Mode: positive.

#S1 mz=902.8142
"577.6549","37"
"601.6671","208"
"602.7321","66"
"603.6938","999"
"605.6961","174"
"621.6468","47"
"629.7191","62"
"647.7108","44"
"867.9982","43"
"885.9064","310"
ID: Ion formula C57H108NO6+; adduct and structure open. This scan alone may not settle the call. RT 85.0 min.

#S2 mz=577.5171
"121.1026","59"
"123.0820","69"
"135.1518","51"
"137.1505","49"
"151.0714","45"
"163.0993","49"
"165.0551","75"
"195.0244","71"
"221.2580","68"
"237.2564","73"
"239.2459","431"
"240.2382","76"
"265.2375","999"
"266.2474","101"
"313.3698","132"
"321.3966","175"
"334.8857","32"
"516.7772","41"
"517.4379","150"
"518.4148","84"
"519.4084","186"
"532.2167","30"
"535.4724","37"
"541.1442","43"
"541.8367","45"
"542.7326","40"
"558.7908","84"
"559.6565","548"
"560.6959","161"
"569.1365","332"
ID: Ion formula C37H69O4+; adduct and structure open. This scan alone may not settle the call. Some main peaks are unassigned, so the spectrum may be mixed. RT 82.7 min.

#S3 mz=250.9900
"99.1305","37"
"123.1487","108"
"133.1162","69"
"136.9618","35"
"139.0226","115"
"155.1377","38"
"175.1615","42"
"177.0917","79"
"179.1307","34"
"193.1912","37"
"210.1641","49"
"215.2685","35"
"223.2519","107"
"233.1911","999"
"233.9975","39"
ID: Reads as inorganic or metal-containing ion. This scan alone may not settle the call. RT 82.7 min.

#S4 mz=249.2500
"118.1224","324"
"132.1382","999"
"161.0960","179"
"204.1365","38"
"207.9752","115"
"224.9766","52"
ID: Not annotated. RT 84.1 min.

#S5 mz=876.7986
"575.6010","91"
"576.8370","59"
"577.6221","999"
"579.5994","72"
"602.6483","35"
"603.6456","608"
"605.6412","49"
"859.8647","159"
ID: Ion formula C55H106NO6+; adduct and structure open. This scan alone may not settle the call. RT 83.1 min.

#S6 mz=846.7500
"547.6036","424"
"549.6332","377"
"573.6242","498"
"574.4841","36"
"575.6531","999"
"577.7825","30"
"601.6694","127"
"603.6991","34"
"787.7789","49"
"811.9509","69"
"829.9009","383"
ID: Ion formula C53H100NO6+; adduct and structure open. This scan alone may not settle the call. RT 84.2 min.

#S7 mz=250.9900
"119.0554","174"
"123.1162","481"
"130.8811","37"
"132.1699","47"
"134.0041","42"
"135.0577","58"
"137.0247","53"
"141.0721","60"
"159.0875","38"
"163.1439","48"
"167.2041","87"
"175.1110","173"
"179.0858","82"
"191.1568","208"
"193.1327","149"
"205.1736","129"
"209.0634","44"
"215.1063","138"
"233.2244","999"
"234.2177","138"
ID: Reads as inorganic or metal-containing ion. This scan alone may not settle the call. RT 83.8 min.

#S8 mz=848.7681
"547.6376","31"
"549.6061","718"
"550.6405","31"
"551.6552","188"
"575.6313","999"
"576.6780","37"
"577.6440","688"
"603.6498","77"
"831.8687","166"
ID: Ion formula C53H102NO6+; adduct and structure open. This scan alone may not settle the call. RT 84.6 min.

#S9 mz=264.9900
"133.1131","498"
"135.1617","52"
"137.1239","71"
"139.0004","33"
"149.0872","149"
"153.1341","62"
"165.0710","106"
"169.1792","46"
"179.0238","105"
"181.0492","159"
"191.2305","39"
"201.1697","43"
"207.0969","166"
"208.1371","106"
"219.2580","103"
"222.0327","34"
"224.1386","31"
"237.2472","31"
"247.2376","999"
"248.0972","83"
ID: Reads as inorganic or metal-containing ion. This scan alone may not settle the call. RT 83.6 min.

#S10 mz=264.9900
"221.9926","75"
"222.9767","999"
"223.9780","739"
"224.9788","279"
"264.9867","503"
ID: Reads as inorganic or metal-containing ion. RT 84.6 min.

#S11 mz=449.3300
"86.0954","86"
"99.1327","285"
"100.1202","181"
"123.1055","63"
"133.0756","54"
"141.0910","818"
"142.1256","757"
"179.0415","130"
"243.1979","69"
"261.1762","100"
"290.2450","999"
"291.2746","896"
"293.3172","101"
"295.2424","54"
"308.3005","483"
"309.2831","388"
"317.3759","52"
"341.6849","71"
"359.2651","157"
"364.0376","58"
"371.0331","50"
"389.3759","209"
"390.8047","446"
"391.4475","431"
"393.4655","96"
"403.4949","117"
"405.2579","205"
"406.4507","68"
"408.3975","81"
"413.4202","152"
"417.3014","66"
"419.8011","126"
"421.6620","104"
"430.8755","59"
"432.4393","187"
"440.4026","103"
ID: Small ions: 141.0910 C8H13O2+, 133.0756 C8H9N2+, 86.0954 C5H12N+. RT 84.0 min.

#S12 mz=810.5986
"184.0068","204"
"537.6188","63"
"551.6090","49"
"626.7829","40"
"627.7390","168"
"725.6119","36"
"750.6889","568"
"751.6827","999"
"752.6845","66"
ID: Ion formula C46H85NO8P+; adduct and structure open. Some main peaks are unassigned, so the spectrum may be mixed. RT 85.4 min.

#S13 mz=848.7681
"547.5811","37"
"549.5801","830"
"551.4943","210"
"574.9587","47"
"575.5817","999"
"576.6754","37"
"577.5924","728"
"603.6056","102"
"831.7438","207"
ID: Ion formula C53H102NO6+; adduct and structure open. This scan alone may not settle the call. RT 85.7 min.

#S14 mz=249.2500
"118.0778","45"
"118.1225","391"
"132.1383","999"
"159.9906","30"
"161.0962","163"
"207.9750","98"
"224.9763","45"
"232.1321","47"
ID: Unassigned. RT 85.1 min.

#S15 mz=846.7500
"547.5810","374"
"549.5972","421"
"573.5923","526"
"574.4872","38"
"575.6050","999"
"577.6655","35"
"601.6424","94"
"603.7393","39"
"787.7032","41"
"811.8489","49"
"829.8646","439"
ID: Ion formula C53H100NO6+; adduct and structure open. This scan alone may not settle the call. RT 83.0 min.

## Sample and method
Species: Papio anubis
Mass spectrometer: LTQ Orbitrap Velos (Thermo Scientific)
Preparation in this study: Lipid extraction from fetal left ventricle tissue; nanoACQUITY UPLC HSS T3 reverse-phase column, positive ESI, LTQ Orbitrap Velos, m/z 200-2000.
Sample: material: fetal cardiac tissue
Study: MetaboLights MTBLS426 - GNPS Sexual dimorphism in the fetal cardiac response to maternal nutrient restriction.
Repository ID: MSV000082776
